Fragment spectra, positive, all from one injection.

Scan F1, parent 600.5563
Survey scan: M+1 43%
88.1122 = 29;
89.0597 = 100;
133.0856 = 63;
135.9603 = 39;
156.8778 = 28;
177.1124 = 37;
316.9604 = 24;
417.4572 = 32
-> Tentative composition C36H74NO5+. tR 1019 s. Energy setting: 30.

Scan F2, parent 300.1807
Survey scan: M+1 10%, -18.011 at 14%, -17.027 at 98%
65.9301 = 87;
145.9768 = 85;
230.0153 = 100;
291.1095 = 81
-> Tentative composition C15H26NO5+. Another ion of the same compound would help confirm this. Much of the strong signal is not assigned to this ion. tR 1019 s. Energy setting: 30.

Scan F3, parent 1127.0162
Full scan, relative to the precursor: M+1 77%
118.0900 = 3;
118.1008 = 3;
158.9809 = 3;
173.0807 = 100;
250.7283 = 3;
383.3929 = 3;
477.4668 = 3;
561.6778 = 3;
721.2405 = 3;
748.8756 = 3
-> Tentative composition C68H136NO10+. tR 1020 s. Energy setting: 30.
Peak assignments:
  173.0807 C8H13O4+

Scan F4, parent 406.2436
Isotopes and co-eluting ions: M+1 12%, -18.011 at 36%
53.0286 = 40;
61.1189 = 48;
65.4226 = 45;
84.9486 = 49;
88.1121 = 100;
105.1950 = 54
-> Tentative composition C19H36NO8+. A better scan would help confirm this. Much of the strong signal is not assigned to this ion. tR 1020 s. Energy setting: 30.

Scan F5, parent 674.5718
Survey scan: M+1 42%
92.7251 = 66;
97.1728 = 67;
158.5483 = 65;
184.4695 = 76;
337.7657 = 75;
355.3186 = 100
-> Tentative composition C42H76NO5+. A better scan would help confirm this. Much of the strong signal is not assigned to this ion. tR 1020 s. Energy setting: 30.

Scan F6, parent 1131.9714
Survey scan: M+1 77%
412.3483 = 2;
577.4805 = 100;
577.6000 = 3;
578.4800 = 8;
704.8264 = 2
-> Composition C68H132NaO10+; not identified further. Another ion of the same compound would help confirm this. Much of the strong signal is not assigned to this ion. tR 1020 s. Energy setting: 30.

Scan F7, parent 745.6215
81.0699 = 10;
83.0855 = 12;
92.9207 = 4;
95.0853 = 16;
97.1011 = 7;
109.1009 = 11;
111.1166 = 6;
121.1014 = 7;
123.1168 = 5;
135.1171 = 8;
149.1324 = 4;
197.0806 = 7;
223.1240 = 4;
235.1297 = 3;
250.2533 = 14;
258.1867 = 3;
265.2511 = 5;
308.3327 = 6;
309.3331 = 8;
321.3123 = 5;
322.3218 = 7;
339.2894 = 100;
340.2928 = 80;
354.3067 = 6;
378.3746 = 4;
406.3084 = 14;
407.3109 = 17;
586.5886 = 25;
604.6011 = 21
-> A weak lead: PE-Cer 40:1;O2, C42H85N2O6P, [M+H]+. The spectrum may be mixed. tR 1020 s. Energy setting: 30.
Peak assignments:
  81.0699 C6H9+
  83.0855 C6H11+
  95.0853 C7H11+
  97.1011 C7H13+
  109.1009 C8H13+
  111.1166 C8H15+
  121.1014 C9H13+
  123.1168 C9H15+
  135.1171 C10H15+
  149.1324 C11H17+
  250.2533 C17H32N+
  339.2894 C21H39O3+
  406.3084 C21H45NO4P+
  604.6011 C40H78NO2+

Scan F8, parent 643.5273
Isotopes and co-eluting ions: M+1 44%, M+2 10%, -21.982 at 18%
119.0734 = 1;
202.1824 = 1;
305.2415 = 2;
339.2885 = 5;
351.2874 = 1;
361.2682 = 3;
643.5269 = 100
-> Composition C39H72NaO5+; not identified further. Another ion of the same compound would help confirm this. tR 1020 s. Energy setting: 30.

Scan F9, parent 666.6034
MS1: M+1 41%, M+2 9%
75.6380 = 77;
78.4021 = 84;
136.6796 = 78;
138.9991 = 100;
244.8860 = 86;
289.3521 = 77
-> Tentative composition C41H80NO5+. A better scan would help confirm this. Much of the strong signal is not assigned to this ion. tR 1020 s. Energy setting: 30.

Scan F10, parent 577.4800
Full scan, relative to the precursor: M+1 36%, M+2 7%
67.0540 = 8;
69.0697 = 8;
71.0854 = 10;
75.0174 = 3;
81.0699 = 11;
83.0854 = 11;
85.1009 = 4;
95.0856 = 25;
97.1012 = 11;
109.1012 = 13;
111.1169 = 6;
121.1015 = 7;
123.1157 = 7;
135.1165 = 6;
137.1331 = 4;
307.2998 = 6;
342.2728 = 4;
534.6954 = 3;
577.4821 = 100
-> Ion C34H66NaO5+, likely [M+Na]+ of C34H66O5; structure open. Class: Glycerolipids. tR 1021 s. Energy setting: 30.
Peak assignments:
  67.0540 C5H7+
  69.0697 C5H9+
  71.0854 C5H11+
  81.0699 C6H9+
  83.0854 C6H11+
  85.1009 C6H13+
  95.0856 C7H11+
  97.1012 C7H13+
  109.1012 C8H13+
  111.1169 C8H15+
  121.1015 C9H13+
  123.1157 C9H15+
  135.1165 C10H15+
  137.1331 C10H17+
  307.2998 C21H39O+
  577.4821 precursor

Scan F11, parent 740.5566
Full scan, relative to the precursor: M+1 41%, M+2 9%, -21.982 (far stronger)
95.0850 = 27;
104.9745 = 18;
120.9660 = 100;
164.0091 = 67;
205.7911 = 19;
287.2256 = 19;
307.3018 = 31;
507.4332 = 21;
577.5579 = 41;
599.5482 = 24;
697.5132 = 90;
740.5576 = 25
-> Composition C40H80NNaO7P+; not identified further. Another ion of the same compound would help confirm this. tR 1021 s. Energy setting: 30.

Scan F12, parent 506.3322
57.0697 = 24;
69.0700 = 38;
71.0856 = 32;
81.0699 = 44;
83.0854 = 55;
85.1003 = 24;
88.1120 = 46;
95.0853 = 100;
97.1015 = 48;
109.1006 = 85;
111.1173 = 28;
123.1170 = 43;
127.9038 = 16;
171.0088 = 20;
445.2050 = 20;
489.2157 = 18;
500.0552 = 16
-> Tentative composition C25H48NO9+. The spectrum may be mixed. tR 1021 s. Energy setting: 30.
Peak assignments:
  57.0697 C4H9+
  69.0700 C5H9+
  71.0856 C5H11+
  81.0699 C6H9+
  83.0854 C6H11+
  85.1003 C6H13+
  88.1120 C5H14N+
  95.0853 C7H11+
  97.1015 C7H13+
  109.1006 C8H13+
  111.1173 C8H15+
  123.1170 C9H15+
Ranked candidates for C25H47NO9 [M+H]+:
  AAL Toxin Tb2, CCC(C)C(OC(=O)CC(CC(=O)O)C(=O)O)C(O)CC(C)CCCCCCC(O)CC(O)CN, p=14%
  other, p=86%

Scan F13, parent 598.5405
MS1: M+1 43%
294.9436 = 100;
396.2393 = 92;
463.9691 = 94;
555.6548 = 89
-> Likely inorganic or metal-containing ion. tR 1021 s. Energy setting: 30.

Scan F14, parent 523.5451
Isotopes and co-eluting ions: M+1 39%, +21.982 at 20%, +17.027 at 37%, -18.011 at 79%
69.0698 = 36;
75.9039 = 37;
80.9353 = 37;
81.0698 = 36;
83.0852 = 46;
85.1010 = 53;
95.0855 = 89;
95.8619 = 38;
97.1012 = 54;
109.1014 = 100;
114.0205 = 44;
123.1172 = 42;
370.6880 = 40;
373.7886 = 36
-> Tentative composition C35H71O2+. tR 1022 s. Energy setting: 30.
Peak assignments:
  69.0698 C5H9+
  81.0698 C6H9+
  83.0852 C6H11+
  85.1010 C6H13+
  95.0855 C7H11+
  97.1012 C7H13+
  109.1014 C8H13+
  123.1172 C9H15+

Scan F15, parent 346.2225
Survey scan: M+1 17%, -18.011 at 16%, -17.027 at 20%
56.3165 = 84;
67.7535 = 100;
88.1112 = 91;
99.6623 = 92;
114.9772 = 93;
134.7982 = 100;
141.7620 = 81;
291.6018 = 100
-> Tentative composition C17H32NO6+. A better scan would help confirm this. Much of the strong signal is not assigned to this ion. tR 1022 s. Energy setting: 30.

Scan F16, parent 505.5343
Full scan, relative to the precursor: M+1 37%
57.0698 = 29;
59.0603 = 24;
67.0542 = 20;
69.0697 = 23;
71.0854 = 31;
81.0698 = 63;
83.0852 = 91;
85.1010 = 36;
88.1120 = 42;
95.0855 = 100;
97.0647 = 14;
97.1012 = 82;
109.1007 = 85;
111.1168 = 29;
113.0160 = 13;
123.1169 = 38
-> Tentative composition C35H69O+. tR 1022 s. Energy setting: 30.
Peak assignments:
  57.0698 C4H9+
  67.0542 C5H7+
  69.0697 C5H9+
  71.0854 C5H11+
  81.0698 C6H9+
  83.0852 C6H11+
  85.1010 C6H13+
  95.0855 C7H11+
  97.0647 C6H9O+
  97.1012 C7H13+
  109.1007 C8H13+
  111.1168 C8H15+
  123.1169 C9H15+
Ranked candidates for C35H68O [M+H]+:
  pentatriaconta-9,26-dien-18-ol, CCCCCCCCC=CCCCCCCCC(O)CCCCCCCC=CCCCCCCCC, p=7%
  pentatriacont-26-en-2-one, CCCCCCCCC=CCCCCCCCCCCCCCCCCCCCCCCCC(C)=O, p=4%
  other, p=89%

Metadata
Organism: Caenorhabditis elegans
MS platform: Thermo Orbitrap ID-X Tribrid
Method: positive mode lipidomics, C18
Material: whole worms (day 1 adults)
Medium: NGM plates with OP50, 51 mM NaCl
Time: day 1 adult
Genotype: wild type
Sample: sample source: C.Elegans tissue
Study: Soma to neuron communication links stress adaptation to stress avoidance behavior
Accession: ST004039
